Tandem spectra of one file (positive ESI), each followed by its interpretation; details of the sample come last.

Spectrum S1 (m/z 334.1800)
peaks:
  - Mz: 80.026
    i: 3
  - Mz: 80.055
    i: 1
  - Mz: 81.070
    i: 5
    annotation: "C6H9+"
  - Mz: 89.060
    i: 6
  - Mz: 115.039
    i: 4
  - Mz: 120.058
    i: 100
    annotation: "C5H11ClN+"
  - Mz: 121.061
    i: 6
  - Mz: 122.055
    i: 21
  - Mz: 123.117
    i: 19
    annotation: "C9H15+"
  - Mz: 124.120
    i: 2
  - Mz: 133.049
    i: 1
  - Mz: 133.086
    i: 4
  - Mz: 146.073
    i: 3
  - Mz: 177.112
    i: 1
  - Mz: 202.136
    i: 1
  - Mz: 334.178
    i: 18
    annotation: "precursor"
Interpretation: Ion C16H29ClNO4+, likely [M+H]+ of C16H28ClNO4; structure open. Confidence 0.75. Retention time: 3.0 min.
Structure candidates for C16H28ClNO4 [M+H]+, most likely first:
  CC1(C)CC(OC(=O)CCCC(=O)O)CC(C)(C)N1CCCl (in silico) (0.14)
  other (0.86)

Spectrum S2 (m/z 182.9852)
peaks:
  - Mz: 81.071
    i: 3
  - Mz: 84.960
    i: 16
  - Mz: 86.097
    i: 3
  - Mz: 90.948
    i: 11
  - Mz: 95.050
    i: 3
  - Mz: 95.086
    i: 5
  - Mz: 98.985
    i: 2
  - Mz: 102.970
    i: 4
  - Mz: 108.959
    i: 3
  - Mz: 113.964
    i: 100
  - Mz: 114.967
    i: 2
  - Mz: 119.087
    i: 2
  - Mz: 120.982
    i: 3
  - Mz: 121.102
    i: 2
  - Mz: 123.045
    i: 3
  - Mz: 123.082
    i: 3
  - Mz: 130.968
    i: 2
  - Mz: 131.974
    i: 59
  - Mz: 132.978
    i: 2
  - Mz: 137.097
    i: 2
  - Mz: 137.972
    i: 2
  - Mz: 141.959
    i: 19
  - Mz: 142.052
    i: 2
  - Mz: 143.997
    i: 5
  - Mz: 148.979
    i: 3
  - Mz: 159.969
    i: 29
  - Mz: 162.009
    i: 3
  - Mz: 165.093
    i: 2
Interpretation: Reads as inorganic or metal-containing ion. Confidence 0.80. Retention time: 3.1 min.

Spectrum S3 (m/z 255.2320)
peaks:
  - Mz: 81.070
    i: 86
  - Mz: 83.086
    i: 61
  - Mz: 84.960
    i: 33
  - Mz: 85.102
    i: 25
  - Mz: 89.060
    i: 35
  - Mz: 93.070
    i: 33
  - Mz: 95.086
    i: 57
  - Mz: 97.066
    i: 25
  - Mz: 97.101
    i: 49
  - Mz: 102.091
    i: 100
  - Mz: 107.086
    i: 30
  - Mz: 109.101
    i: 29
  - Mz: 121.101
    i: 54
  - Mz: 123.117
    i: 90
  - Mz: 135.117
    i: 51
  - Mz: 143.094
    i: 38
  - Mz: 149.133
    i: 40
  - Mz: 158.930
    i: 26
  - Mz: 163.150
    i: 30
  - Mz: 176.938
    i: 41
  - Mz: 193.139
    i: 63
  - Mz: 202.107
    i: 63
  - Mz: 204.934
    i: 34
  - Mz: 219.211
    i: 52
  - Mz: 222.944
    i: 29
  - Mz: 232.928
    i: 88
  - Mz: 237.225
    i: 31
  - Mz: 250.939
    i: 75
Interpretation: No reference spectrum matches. Formula: undetermined. Precursor loses 2 H2O to 219.211. By mass alone: 123.117 C9H15+, 109.101 C8H13+, 97.101 C7H13+, 97.066 C6H9O+, 95.086 C7H11+, 89.060 C4H9O2+, 85.102 C6H13+, 83.086 C6H11+, 81.070 C6H9+. Retention time: 3.0 min.

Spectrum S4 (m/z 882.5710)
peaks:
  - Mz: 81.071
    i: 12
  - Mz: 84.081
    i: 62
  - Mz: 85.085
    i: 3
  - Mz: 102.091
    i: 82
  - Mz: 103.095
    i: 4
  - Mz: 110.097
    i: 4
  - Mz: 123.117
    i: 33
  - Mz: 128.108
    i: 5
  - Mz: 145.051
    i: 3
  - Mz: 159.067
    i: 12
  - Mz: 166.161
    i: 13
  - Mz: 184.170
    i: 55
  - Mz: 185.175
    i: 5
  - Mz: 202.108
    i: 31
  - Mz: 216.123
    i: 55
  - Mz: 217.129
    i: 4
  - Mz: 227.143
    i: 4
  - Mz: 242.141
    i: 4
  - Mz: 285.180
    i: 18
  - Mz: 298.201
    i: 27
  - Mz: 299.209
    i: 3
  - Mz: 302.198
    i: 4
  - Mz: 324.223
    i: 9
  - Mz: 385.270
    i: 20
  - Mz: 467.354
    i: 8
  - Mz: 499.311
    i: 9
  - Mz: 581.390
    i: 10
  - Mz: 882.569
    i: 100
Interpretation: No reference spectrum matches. Formula: undetermined. By mass alone: 123.117 C9H15+, 84.081 C5H10N+, 81.071 C6H9+. Retention time: 3.1 min.

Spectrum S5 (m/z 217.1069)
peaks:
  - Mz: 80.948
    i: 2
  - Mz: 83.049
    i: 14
    annotation: "C5H7O+ (loss of C5H10O4)"
  - Mz: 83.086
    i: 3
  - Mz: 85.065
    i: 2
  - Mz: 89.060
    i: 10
    annotation: "C4H9O2+ (loss of C6H8O3)"
  - Mz: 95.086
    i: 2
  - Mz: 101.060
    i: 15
    annotation: "C5H9O2+ (loss of C5H8O3)"
  - Mz: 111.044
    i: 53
    annotation: "C6H7O2+ (loss of C4H10O3)"
  - Mz: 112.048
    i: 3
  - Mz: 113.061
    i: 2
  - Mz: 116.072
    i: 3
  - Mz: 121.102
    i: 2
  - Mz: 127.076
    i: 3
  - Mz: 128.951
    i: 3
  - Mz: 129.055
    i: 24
    annotation: "C6H9O3+ (loss of C4H8O2)"
  - Mz: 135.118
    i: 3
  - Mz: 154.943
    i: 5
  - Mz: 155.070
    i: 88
    annotation: "C8H11O3+ (loss of C2H6O2)"
  - Mz: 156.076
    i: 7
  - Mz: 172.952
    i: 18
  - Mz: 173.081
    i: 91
    annotation: "C8H13O4+ (loss of C2H4O)"
  - Mz: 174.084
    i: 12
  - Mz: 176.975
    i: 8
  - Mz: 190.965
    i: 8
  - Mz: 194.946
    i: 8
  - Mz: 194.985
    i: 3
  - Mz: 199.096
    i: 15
    annotation: "C10H15O4+ (loss of H2O)"
  - Mz: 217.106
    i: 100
    annotation: "precursor"
Interpretation: Tentatively Lactone G (AA-DEG), O=C1CCCCC(=O)OCCOCCO1 (C10H16O5, [M+H]+). Confidence 0.62. Retention time: 3.1 min.
Structure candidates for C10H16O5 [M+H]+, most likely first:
  Lactone G (AA-DEG), O=C1CCCCC(=O)OCCOCCO1 (0.62)
  other (0.38)

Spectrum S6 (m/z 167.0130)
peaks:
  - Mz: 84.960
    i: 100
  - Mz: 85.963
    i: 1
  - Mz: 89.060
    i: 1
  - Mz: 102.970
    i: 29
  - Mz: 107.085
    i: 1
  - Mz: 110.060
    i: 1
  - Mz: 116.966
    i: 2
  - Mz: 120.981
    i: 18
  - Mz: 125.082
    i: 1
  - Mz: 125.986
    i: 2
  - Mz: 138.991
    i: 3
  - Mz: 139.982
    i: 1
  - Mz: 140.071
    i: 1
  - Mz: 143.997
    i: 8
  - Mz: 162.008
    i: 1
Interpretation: Reads as inorganic or metal-containing ion. Confidence 0.80. Retention time: 2.9 min.

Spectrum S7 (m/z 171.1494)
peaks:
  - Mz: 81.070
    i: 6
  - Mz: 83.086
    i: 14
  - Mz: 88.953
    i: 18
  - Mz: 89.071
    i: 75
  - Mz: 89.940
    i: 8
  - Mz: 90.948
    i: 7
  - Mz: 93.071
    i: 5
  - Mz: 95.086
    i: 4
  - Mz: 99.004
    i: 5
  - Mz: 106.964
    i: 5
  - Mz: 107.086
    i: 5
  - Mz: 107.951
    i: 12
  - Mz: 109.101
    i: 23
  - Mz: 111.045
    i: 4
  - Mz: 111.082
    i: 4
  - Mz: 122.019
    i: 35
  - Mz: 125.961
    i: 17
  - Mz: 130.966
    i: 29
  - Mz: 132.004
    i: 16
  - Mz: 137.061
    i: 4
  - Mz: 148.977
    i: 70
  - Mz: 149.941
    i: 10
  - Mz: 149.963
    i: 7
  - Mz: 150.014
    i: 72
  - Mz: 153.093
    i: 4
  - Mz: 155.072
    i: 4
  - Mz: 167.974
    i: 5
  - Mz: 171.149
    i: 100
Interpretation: Ion formula probably C9H19N2O+. The call may need more than this one scan. Some main peaks are unassigned, so the spectrum may be mixed. Retention time: 3.1 min.

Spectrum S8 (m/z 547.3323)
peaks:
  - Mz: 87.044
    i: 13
    annotation: "C4H7O2+"
  - Mz: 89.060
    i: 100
    annotation: "C4H9O2+"
  - Mz: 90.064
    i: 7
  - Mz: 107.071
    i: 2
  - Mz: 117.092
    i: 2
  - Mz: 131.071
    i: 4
    annotation: "C6H11O3+"
  - Mz: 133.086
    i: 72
    annotation: "C6H13O3+"
  - Mz: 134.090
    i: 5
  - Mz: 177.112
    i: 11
    annotation: "C8H17O4+"
  - Mz: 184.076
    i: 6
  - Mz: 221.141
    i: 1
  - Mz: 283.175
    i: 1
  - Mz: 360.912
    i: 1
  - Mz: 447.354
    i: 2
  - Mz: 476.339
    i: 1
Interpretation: Likely dodecaethylene glycol, OCCOCCOCCOCCOCCOCCOCCOCCOCCOCCOCCOCCO (C24H50O13, [M+H]+). Class: Organooxygen compounds. Confidence 0.83. Retention time: 3.0 min.
Structure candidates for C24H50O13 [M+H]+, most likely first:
  dodecaethylene glycol, OCCOCCOCCOCCOCCOCCOCCOCCOCCOCCOCCOCCO (0.83)
  other (0.17)

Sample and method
The study covers: Homo sapiens, Propionibacterium acnes
Acquired on: Q Exactive
Preparation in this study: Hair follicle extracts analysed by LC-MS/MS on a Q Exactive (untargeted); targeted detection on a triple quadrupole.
Dataset: hair follicles propimycin detection
